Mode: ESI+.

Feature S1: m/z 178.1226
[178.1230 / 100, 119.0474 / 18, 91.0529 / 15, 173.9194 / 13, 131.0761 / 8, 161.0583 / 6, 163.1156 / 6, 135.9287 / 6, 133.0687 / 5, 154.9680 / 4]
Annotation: Composition C11H16NO+; not identified further. A better scan would help confirm this. Observed at 2.4 min.

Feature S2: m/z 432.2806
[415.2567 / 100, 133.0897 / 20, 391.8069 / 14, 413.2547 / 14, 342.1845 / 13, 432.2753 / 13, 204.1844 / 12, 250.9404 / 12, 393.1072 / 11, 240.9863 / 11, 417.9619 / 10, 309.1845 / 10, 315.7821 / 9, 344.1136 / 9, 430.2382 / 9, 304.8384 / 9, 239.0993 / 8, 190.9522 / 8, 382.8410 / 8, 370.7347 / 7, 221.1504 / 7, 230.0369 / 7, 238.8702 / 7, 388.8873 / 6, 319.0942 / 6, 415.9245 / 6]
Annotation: Composition C18H42NO10+; not identified further. A better scan would help confirm this. Observed at 2.6 min.

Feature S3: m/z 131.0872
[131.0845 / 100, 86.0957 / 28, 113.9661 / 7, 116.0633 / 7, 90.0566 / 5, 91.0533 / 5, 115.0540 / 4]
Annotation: Fragments with one fitting formula: 115.0540 C9H7+. No confident formula. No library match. Observed at 3.2 min.

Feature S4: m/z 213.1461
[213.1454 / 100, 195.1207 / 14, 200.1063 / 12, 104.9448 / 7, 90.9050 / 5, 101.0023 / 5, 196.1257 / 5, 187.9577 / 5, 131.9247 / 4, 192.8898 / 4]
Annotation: Tentative composition C10H22NaO3+. This ion alone may not settle the call. Observed at 3.9 min.

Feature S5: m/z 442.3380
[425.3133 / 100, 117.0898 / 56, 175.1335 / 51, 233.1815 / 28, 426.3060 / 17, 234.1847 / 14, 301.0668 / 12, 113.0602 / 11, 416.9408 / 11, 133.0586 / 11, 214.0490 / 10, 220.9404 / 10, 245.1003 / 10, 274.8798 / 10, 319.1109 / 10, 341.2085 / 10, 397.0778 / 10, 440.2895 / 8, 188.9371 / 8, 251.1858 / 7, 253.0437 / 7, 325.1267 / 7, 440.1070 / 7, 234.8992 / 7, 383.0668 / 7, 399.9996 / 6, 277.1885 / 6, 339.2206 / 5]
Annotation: Tentative composition C21H48NO8+. Observed at 4.0 min.

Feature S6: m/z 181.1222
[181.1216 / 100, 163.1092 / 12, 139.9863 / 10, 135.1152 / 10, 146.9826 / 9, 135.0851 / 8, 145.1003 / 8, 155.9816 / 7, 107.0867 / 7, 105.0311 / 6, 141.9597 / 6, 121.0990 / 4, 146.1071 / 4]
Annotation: Ion C11H17O2+, likely [M+H]+ of C11H16O2; structure open. Observed at 4.1 min.

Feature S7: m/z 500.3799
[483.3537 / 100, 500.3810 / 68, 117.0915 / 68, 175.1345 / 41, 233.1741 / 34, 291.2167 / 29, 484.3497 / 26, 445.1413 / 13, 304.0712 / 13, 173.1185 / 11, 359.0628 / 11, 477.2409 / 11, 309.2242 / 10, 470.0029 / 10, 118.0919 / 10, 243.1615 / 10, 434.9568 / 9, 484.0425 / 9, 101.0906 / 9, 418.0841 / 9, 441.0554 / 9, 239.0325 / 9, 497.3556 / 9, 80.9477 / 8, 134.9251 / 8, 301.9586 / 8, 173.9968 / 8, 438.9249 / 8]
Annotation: Tentative composition C24H54NO9+. Observed at 4.4 min.
Annotated peaks: 117.0915 = C6H13O2+; 173.1185 = C12H15N+•; 175.1345 = C12H17N+•; 233.1741 = C12H25O4+; 483.3537 = C24H51O9+ loss of NH3; 484.3497 = C23H50NO9+ loss of CH4; 500.3810 = precursor

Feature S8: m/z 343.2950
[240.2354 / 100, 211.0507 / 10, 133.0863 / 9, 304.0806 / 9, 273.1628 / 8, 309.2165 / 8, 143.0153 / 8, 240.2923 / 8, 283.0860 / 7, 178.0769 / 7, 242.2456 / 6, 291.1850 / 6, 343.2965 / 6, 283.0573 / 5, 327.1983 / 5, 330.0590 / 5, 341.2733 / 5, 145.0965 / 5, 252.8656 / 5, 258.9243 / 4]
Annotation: Composition C19H39N2O3+; not identified further. Much of the strong signal is not assigned to this ion. Observed at 4.7 min.

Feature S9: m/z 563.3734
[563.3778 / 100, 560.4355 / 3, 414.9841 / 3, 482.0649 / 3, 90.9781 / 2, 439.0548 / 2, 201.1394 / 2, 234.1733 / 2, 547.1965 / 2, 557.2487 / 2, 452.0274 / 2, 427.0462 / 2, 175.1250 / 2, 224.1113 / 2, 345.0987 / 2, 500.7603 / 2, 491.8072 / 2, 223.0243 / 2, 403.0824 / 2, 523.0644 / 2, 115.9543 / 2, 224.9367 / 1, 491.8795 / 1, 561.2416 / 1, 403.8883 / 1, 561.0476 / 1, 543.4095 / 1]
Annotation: Tentative composition C27H56NaO10+. This ion alone may not settle the call. Observed at 4.7 min.

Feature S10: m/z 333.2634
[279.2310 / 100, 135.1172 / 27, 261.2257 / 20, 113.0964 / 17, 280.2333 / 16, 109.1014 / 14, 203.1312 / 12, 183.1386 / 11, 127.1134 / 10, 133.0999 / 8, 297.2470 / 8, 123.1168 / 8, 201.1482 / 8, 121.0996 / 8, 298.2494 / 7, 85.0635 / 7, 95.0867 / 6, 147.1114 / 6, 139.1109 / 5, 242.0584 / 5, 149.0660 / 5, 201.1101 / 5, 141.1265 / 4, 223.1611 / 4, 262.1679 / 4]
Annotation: Ion C18H37O5+, likely [M+H]+ of C18H36O5; structure open. Class: Fatty Acyls. Observed at 4.8 min.
Annotated peaks: 109.1014 = C8H13+; 113.0964 = C7H13O+; 123.1168 = C9H15+; 133.0999 = C10H13+; 135.1172 = C10H15+ loss of C8H22O5; 139.1109 = C9H15O+ loss of C9H22O4; 141.1265 = C9H17O+ loss of C9H20O4; 183.1386 = C11H19O2+ loss of C7H18O3; 201.1482 = C11H21O3+ loss of C7H16O2; 279.2310 = C18H31O2+ loss of 3 H2O
Possible structures for C18H36O5 [M+H]+ (probability): Isophloionolic acid, O=C(O)CCCCCCCC(O)C(O)CCCCCCCCO 0.14; 9,10,13-trihydroxystearic acid, CCCCCC(O)CCC(O)C(O)CCCCCCCC(=O)O 0.10; 9,10,12-trihydroxyoctadecanoic acid, CCCCCCC(O)CC(O)C(O)CCCCCCCC(=O)O 0.07; 9,10,14-trihydroxyoctadecanoic acid, CCCCC(O)CCCC(O)C(O)CCCCCCCC(=O)O 0.04; 10,13,16-trihydroxyoctadecanoic acid, CCC(O)CCC(O)CCC(O)CCCCCCCCC(=O)O 0.03; something else 0.62

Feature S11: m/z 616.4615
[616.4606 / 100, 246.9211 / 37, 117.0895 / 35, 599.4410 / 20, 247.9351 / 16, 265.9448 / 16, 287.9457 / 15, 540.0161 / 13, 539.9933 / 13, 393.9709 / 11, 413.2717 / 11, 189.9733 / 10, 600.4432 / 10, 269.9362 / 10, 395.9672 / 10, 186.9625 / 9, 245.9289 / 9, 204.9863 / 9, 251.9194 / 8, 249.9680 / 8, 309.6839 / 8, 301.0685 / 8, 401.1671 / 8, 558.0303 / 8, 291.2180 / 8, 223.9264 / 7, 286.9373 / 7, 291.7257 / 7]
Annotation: Tentative composition C30H66NO11+. A better scan would help confirm this. Much of the strong signal is not assigned to this ion. Observed at 5.0 min.

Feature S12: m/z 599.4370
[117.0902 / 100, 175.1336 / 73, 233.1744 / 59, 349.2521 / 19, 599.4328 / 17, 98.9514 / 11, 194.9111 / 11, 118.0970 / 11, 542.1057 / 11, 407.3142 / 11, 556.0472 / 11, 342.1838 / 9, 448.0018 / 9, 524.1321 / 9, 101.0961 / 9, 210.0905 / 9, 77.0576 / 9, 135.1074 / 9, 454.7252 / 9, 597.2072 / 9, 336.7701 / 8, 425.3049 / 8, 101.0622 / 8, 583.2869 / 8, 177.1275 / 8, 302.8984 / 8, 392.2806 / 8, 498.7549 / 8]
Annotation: [M+H]+ of C30H62O11; best candidate, uncertain: PPG (10), CC(O)COC(C)COC(C)COC(C)COC(C)COC(C)COC(C)COC(C)COC(C)COC(C)CO. Class: Organooxygen compounds. Observed at 5.0 min.
Annotated peaks: 101.0961 = C6H13O+; 117.0902 = C6H13O2+; 175.1336 = C9H19O3+; 177.1275 = C12H17O+; 233.1744 = C12H25O4+; 599.4328 = precursor
Possible structures for C30H62O11 [M+H]+ (probability): PPG (10), CC(O)COC(C)COC(C)COC(C)COC(C)COC(C)COC(C)COC(C)COC(C)COC(C)CO 0.52; CC(O)COC(C)COC(C)COC(C)COC(C)COCC(C)OCC(C)OCC(C)OCC(C)OCC(C)O 0.19; something else 0.29

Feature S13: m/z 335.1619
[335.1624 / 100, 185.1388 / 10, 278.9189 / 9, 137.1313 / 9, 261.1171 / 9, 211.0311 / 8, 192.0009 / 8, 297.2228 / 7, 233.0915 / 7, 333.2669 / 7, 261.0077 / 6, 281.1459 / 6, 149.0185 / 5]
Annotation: Tentative composition C20H24NaO3+. This ion alone may not settle the call. Observed at 5.2 min.

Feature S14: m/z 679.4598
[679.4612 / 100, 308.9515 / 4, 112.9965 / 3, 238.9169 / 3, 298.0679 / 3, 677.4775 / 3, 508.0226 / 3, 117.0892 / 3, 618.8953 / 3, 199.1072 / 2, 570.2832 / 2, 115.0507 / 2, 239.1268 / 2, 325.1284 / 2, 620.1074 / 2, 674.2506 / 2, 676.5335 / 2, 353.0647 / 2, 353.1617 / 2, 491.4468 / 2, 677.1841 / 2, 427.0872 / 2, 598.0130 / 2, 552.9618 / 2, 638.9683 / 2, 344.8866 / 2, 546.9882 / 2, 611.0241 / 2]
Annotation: Tentative composition C33H68NaO12+. This ion alone may not settle the call. Observed at 5.3 min.

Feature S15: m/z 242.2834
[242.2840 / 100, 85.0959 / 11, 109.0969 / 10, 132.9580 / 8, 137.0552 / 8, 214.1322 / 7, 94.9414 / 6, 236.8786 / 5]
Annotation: Tentative composition C16H36N+. Observed at 5.4 min.

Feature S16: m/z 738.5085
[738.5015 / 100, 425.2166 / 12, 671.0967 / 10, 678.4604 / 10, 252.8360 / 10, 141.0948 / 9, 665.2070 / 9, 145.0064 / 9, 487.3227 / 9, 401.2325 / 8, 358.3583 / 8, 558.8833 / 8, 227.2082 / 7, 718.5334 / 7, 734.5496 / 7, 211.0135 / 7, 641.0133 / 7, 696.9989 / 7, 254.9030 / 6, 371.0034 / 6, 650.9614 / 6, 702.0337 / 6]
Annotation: Tentative composition C41H73NO8P+. A better scan would help confirm this. Observed at 5.6 min.

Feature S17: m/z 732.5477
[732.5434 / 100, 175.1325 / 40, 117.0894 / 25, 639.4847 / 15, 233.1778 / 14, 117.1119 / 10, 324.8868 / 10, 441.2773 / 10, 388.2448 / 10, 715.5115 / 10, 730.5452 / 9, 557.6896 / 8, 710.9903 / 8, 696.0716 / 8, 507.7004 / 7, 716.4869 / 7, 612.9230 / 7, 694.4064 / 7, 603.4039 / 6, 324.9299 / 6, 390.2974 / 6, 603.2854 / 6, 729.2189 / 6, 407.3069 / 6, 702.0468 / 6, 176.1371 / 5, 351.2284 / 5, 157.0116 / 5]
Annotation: Tentative composition C36H78NO13+. A better scan would help confirm this. Observed at 5.6 min.

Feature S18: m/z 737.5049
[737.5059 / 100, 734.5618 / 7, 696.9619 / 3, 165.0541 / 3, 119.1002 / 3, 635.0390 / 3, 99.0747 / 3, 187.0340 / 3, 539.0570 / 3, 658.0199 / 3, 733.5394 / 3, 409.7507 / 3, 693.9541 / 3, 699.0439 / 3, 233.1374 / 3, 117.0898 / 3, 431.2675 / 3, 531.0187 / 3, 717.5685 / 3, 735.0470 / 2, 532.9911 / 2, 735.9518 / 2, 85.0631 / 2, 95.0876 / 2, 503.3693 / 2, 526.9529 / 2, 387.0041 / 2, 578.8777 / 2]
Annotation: Composition C36H74NaO13+; not identified further. This ion alone may not settle the call. Observed at 5.6 min.

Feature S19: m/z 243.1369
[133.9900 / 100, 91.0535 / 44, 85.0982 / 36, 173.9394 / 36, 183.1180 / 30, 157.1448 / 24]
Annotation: Tentative composition C14H20NaO2+. A better scan would help confirm this. Observed at 5.7 min.

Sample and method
Mass spectrometer: maXis
Study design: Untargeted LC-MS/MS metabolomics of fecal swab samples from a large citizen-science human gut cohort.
Run type: blank
Title: AmericanGut3K dataset
MassIVE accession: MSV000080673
